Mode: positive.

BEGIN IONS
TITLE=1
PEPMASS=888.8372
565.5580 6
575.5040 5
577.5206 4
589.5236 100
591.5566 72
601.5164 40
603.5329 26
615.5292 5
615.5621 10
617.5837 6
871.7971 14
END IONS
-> Ion formula C57H110NO5+; adduct and structure open. A better scan would help confirm this. It comes off at 657 s.

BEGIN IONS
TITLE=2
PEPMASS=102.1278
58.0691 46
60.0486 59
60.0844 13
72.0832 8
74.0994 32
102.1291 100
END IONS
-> Tentative composition C6H16N+. Possibly formed in the source. Some main peaks are unassigned, so the spectrum may be mixed. It comes off at 667 s.

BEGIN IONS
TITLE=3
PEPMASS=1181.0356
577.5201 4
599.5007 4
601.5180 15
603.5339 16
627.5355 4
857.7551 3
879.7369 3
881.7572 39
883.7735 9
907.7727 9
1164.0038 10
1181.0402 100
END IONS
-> Tentative composition C75H138NO8+. Class: Glycerolipids. Confidence 0.65. It comes off at 669 s.
Fragment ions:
1181.0402 C75H138NO8+ (precursor)
907.7727 C59H103O6+
883.7735 C57H103O6+
881.7572 C57H101O6+
857.7551 C55H101O6+

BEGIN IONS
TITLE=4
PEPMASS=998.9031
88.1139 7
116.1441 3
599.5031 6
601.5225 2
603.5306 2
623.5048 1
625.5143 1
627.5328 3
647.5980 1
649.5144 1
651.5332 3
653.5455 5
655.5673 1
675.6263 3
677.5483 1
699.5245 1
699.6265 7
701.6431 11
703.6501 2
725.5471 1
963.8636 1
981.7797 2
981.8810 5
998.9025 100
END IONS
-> Precursor loses NH3 to 981.8810. Low-mass fragments fit 116.1441 C7H18N+. It comes off at 674 s.

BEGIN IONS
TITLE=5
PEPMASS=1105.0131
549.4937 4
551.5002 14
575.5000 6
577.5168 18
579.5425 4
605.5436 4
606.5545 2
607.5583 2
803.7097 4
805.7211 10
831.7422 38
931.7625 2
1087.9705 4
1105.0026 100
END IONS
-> [M+NH4]+ of C69H130O8: CCCCCCCCC=CCCCCCCCC(=O)OC(CCCCCCCCC)CCCCCC(=O)OCC(COC(=O)CCCCCCCCCCCCCCC)OC(=O)CCCCCCCCCCCCCCC, or an isomer much like it. It comes off at 676 s.

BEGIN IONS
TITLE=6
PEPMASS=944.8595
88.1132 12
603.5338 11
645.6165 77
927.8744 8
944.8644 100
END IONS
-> Tentative composition C60H114NO6+. It comes off at 681 s.
Fragment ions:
944.8644 C60H114NO6+ (precursor)
645.6165 C43H81O3+
603.5338 C39H71O4+

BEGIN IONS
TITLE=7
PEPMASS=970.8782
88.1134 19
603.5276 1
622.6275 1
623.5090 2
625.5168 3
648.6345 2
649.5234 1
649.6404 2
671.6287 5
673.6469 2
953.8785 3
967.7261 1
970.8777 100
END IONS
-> Tentative composition C62H116NO6+. It comes off at 681 s.

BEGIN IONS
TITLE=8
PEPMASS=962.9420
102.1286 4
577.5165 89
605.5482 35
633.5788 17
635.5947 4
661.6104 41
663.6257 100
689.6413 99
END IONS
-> Tentative composition C62H124NO5+. It comes off at 687 s.

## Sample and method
Organism or sample type: Mus musculus
Study design: Mice fed a 5% ethanol diet for 10 days were injected with adenovirus expressing shRNA against Bmal1 or a control shRNA (Lacz) to test how Bmal1 knockdown affects liver metabolism. Liver tissue from each group was pooled. Pooled plasma, lipid standards and pooled experiment samples served as QC and standards.
Method: positive mode
Treatment: 5% ethanol diet, 10 days
Material: liver tissue (pooled)
Genotype: Bmal1 knockdown (shBmal1 adenovirus)
Dataset: Metabolomics Workbench ST000674 - GNPS - Bmal1-ethanol based diet and liver injury
Keywords: Metabolomics Workbench, ST000674, MS analysis
